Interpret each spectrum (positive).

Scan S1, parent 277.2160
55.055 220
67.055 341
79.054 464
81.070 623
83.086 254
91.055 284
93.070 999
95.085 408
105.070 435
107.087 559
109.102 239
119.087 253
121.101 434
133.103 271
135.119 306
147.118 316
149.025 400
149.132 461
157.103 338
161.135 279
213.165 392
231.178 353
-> Fragments with one fitting formula: 149.132 C11H17+, 121.101 C9H13+, 105.070 C8H9+, 95.085 C7H11+, 93.070 C7H9+, 91.055 C7H7+, 83.086 C6H11+, 81.070 C6H9+, 79.054 C6H7+, 67.055 C5H7+, 55.055 C4H7+. Commonly read as 91.055 (benzyl or tropylium), though other structures fit. Retention time: 3.5 min.

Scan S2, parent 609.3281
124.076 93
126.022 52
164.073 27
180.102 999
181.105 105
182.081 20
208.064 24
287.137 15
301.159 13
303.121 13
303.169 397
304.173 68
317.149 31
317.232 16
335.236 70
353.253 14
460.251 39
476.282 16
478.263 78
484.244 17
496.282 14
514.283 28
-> Ion C33H45N4O7+, likely [M+H]+ of C33H44N4O7; structure open. Retention time: 3.6 min.
Ranked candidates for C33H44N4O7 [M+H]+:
CCC1=C(C)C(Cc2[nH]c(Cc3[nH]c(CC4NC(=O)C(C)=C4CCO)c(C)c3CCC(=O)O)c(CCC(=O)O)c2C)NC1=O (30%)
CC=C1C(=O)NC(Cc2[nH]c(Cc3[nH]c(=CC4NC(=O)C(C)C4CC)c(=CO)c3CCC(=O)O)c(CCC(=O)O)c2C)C1C (4%)
CCC1C(=O)NC(Cc2[nH]c(Cc3[nH]c(C=C4NC(=O)C(C)C4CC)c(C)c3CCC(=O)O)c(CCC(=O)O)c2C)C1=CO (4%)
none of these (62%)
Annotated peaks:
124.076 = C7H10NO+
180.102 = C10H14NO2+
303.169 = C17H23N2O3+
335.236 = C24H31O+

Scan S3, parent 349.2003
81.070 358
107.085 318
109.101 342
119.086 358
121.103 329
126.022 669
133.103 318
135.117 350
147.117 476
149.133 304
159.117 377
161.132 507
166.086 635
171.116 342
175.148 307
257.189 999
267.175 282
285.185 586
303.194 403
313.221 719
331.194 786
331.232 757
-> Ion C20H29O5+, likely [M+H]+ of C20H28O5; structure open. Retention time: 3.7 min.
Annotated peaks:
81.070 = C6H9+
107.085 = C8H11+
109.101 = C8H13+
119.086 = C9H11+
135.117 = C10H15+
147.117 = C11H15+
149.133 = C11H17+
159.117 = C12H15+ (loss of C8H14O5)
161.132 = C12H17+ (loss of C8H12O5)
171.116 = C13H15+ (loss of C7H14O5)
175.148 = C13H19+ (loss of C7H10O5)
257.189 = C18H25O+ (loss of C2H4O4)
267.175 = C19H23O+ (loss of CH6O4)
285.185 = C19H25O2+ (loss of CH2O2 + H2O)
303.194 = C19H27O3+ (loss of CH2O2)

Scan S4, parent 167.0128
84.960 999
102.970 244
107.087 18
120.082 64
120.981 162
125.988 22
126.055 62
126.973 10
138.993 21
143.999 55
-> Likely inorganic or metal-containing ion. Retention time: 3.7 min.

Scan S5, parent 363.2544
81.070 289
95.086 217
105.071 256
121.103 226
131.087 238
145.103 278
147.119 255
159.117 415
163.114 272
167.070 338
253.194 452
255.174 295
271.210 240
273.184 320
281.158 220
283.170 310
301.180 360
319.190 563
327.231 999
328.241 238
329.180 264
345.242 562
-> Ion formula C22H35O4+; adduct and structure open. Retention time: 3.7 min.

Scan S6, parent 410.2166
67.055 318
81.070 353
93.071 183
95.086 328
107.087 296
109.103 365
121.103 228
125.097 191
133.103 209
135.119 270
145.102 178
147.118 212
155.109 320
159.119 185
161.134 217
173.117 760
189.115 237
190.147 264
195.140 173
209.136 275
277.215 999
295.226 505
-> Fragments with one fitting formula: 125.097 C8H13O+, 107.087 C8H11+, 95.086 C7H11+, 93.071 C7H9+, 81.070 C6H9+, 67.055 C5H7+. Retention time: 3.6 min.

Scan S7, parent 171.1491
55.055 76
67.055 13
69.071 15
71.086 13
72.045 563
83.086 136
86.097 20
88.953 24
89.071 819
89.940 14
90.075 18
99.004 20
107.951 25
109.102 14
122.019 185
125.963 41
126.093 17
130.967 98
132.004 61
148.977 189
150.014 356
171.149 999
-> [M+H]+ of C9H18N2O; best candidate, uncertain: 3-Cyclohexyl-1,1-dimethylurea, CN(C)C(=O)NC1CCCCC1. Class: Organic carbonic acids and derivatives. Retention time: 3.5 min.
Ranked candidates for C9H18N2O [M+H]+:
3-Cyclohexyl-1,1-dimethylurea, CN(C)C(=O)NC1CCCCC1 (63%)
none of these (37%)
Annotated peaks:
55.055 = C4H7+ (loss of C5H12N2O)
72.045 = C3H6NO+ (loss of C6H13N)
83.086 = C6H11+ (loss of C3H8N2O)
89.071 = C3H9N2O+ (loss of C6H10)
171.149 = C9H19N2O+ (precursor)

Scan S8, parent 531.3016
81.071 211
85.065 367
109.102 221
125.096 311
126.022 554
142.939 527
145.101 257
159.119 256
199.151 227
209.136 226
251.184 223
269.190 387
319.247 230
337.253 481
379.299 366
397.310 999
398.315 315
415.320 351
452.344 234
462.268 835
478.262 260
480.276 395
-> Tentative composition C27H47O8S+. This scan alone may not settle the call. Retention time: 3.7 min.

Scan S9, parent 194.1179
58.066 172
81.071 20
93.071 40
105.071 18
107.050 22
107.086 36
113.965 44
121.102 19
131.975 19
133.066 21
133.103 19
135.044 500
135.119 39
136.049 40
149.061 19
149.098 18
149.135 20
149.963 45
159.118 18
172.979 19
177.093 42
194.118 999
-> Ion formula C11H16NO2+; adduct and structure open. This scan alone may not settle the call. Retention time: 3.7 min.
Annotated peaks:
58.066 = C3H8N+ (loss of C8H8O2)
93.071 = C7H9+ (loss of C4H7NO2)
107.050 = C7H7O+ (loss of C4H9NO)
107.086 = C8H11+ (loss of C3H5NO2)
135.044 = C8H7O2+ (loss of C3H9N)
194.118 = C11H16NO2+ (precursor)

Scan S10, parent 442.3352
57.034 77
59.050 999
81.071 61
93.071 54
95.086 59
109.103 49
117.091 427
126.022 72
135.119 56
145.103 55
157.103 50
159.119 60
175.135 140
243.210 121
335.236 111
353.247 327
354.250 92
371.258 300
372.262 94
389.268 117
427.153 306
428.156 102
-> Likely PPG (7), CC(O)COC(C)COC(C)COC(C)COC(C)COC(C)COC(C)CO (C21H44O8, [M+NH4]+). This scan alone may not settle the call. Retention time: 3.7 min.
Ranked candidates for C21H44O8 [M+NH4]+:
PPG (7), CC(O)COC(C)COC(C)COC(C)COC(C)COC(C)COC(C)CO (75%)
none of these (25%)
Annotated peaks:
57.034 = C3H5O+
59.050 = C3H7O+
81.071 = C6H9+
93.071 = C7H9+
95.086 = C7H11+
117.091 = C6H13O2+
175.135 = C12H17N+•
243.210 = C18H27+ (loss of C3H21NO8)

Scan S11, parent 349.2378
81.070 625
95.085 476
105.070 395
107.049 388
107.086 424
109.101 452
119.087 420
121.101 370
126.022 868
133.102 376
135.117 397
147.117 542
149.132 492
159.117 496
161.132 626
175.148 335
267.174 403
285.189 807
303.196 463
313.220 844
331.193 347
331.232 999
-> Ion C21H33O4+, likely [M+H]+ of C21H32O4; structure open. Retention time: 3.6 min.
Ranked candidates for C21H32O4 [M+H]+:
Alfadolone, CC12CC(=O)C3C(CCC4CC(O)CCC43C)C1CCC2C(=O)CO (38%)
CC(=O)C1(O)CCC2C3CCC4CC(O)CCC4(C)C3C(=O)CC21C (10%)
none of these (52%)
Annotated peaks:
81.070 = C6H9+
95.085 = C7H11+
105.070 = C8H9+
107.049 = C7H7O+
107.086 = C8H11+
109.101 = C8H13+
121.101 = C9H13+
133.102 = C10H13+
135.117 = C10H15+
147.117 = C11H15+
149.132 = C11H17+
159.117 = C12H15+ (loss of C9H18O4)
161.132 = C12H17+ (loss of C9H16O4)
175.148 = C13H19+ (loss of C8H14O4)
267.174 = C19H23O+ (loss of C2H10O3)
303.196 = C19H27O3+ (loss of C2H6O)

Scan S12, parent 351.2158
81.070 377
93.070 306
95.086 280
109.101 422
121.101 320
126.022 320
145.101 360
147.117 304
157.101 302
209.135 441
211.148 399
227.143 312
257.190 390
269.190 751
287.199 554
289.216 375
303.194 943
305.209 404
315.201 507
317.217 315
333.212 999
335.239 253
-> Mass differences fit CH2O2 to 305.209, CH2O2 + H2O to 287.199. Fragments with one fitting formula: 157.101 C12H13+, 147.117 C11H15+, 145.101 C11H13+, 121.101 C9H13+, 109.101 C8H13+, 95.086 C7H11+, 93.070 C7H9+, 81.070 C6H9+. Retention time: 3.5 min.

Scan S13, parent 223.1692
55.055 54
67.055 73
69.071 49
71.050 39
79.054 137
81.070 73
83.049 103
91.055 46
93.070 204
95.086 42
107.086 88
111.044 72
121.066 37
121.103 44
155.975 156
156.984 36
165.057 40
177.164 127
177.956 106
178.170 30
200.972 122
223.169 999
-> Ion C14H23O2+, likely [M+H]+ of C14H22O2; structure open. Retention time: 3.6 min.
Annotated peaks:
55.055 = C4H7+ (loss of C10H16O2)
67.055 = C5H7+ (loss of C9H16O2)
69.071 = C5H9+ (loss of C9H14O2)
71.050 = C4H7O+ (loss of C10H16O)
79.054 = C6H7+ (loss of C8H16O2)
81.070 = C6H9+ (loss of C8H14O2)
83.049 = C5H7O+ (loss of C9H16O)
91.055 = C7H7+ (loss of C7H16O2)
93.070 = C7H9+ (loss of C7H14O2)
95.086 = C7H11+ (loss of C7H12O2)
107.086 = C8H11+ (loss of C6H12O2)
111.044 = C6H7O2+ (loss of C8H16)
177.164 = C13H21+ (loss of CH2O2)
223.169 = C14H23O2+ (precursor)

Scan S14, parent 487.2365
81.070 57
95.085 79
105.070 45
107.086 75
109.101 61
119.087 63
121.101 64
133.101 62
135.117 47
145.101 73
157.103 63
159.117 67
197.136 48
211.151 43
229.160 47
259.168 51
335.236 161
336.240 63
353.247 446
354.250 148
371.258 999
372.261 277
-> Tentative composition C24H39O8S+. This scan alone may not settle the call. Some main peaks are unassigned, so the spectrum may be mixed. Retention time: 3.7 min.

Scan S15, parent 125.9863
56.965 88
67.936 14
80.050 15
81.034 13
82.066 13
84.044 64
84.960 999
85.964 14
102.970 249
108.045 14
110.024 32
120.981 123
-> Probably not a sample metabolite as such: calcium adduct ion, CaC3H4NO2+. Retention time: 3.7 min.

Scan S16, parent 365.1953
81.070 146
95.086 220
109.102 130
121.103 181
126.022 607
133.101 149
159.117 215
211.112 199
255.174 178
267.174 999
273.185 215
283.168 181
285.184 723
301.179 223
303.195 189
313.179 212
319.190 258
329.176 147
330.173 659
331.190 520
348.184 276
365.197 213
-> Tentative composition C20H29O6+. Retention time: 3.6 min.
Annotated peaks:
81.070 = C6H9+
95.086 = C7H11+
133.101 = C10H13+
159.117 = C12H15+
255.174 = C18H23O+ (loss of C2H6O5)
267.174 = C19H23O+ (loss of CH6O5)
273.185 = C18H25O2+ (loss of C2H4O4)
283.168 = C19H23O2+ (loss of CH6O4)
285.184 = C19H25O2+ (loss of CH4O4)
301.179 = C19H25O3+ (loss of CH2O2 + H2O)
303.195 = C19H27O3+ (loss of CH2O3)
319.190 = C19H27O4+ (loss of CH2O2)
329.176 = C20H25O4+ (loss of 2 H2O)
365.197 = C20H29O6+ (precursor)

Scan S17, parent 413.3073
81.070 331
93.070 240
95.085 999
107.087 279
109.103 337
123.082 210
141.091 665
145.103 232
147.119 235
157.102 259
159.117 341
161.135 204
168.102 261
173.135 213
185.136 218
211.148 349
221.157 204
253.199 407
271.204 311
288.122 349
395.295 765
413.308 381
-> Ion formula C27H41O3+; adduct and structure open. Retention time: 3.6 min.

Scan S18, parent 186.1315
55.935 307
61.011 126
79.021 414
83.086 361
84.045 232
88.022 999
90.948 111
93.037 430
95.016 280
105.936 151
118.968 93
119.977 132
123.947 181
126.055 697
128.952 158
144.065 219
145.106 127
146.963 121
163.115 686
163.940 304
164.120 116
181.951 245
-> Tentative composition C10H20NS+. Some main peaks are unassigned, so the spectrum may be mixed. Retention time: 3.5 min.

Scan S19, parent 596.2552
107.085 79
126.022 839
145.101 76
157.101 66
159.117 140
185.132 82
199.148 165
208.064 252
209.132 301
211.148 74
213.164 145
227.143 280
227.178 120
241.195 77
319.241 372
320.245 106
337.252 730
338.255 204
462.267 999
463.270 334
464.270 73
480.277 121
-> [M+H]+ of C26H45NO10S2; a weak lead is 3-Sulfocholyltaurine, CC(CCC(=O)NCCS(=O)(=O)O)C1CCC2C3C(O)CC4CC(OS(=O)(=O)O)CCC4(C)C3CC(O)C12C or something close to it. Retention time: 3.6 min.
Ranked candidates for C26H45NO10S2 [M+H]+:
3-Sulfocholyltaurine, CC(CCC(=O)NCCS(=O)(=O)O)C1CCC2C3C(O)CC4CC(OS(=O)(=O)O)CCC4(C)C3CC(O)C12C (40%)
CC(CCC(=O)NCCS(=O)(=O)O)C1CCC2C3C(OS(=O)(=O)O)CC4CC(O)CCC4(C)C3CC(O)C12C (13%)
CC(CCC(=O)NCCS(=O)(=O)O)C1CCC2C3C(OS(=O)(=O)O)C(O)C4CC(O)CCC4(C)C3CCC12C (6%)
none of these (41%)
Annotated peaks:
107.085 = C8H11+
126.022 = C2H8NO3S+
145.101 = C11H13+
157.101 = C12H13+
159.117 = C12H15+
185.132 = C14H17+
199.148 = C15H19+
208.064 = C7H14NO4S+
209.132 = C16H17+
211.148 = C16H19+
213.164 = C16H21+
227.143 = C16H19O+
227.178 = C17H23+
241.195 = C18H25+
319.241 = C24H31+
337.252 = C24H33O+
462.267 = C22H40NO9+ (loss of C4H6OS2)
480.277 = C22H42NO10+ (loss of C4H4S2)

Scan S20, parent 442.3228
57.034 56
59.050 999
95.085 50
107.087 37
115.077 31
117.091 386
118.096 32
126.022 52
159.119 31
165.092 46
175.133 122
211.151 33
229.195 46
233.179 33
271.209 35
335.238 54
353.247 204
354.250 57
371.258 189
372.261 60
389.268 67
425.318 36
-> Fragments with one fitting formula: 95.085 C7H11+, 59.050 C3H7O+, 57.034 C3H5O+. Retention time: 3.6 min.

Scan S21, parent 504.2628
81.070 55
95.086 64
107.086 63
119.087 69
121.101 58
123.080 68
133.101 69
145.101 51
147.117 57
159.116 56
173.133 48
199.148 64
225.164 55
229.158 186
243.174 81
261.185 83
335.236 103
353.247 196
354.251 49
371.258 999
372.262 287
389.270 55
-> Ion formula C24H42NO8S+; adduct and structure open. Retention time: 3.6 min.

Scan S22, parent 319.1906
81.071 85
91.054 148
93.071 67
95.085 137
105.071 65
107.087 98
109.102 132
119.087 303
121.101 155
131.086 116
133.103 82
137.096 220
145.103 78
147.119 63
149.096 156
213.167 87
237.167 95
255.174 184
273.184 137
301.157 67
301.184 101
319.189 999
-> Ion formula C19H27O4+; adduct and structure open. Retention time: 3.6 min.

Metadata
Species: Mus musculus
Acquired on: Q-Exactive
Preparation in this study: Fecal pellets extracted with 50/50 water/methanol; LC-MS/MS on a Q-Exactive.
This injection: time: collection 7; treatment: intermittent hypoxia (IHH); extract: 50/50 water/methanol; dose: 8 weeks; material: feces; setting: In chamber; cage: 2; genotype: LDLR knockout; medium: high-fat diet; latitude and longitude as deposited: 32.84 N, 117.26 W
Data set: Mouse Fecal Metabolites
Keywords: Mouse, Fecal, Feces
Repository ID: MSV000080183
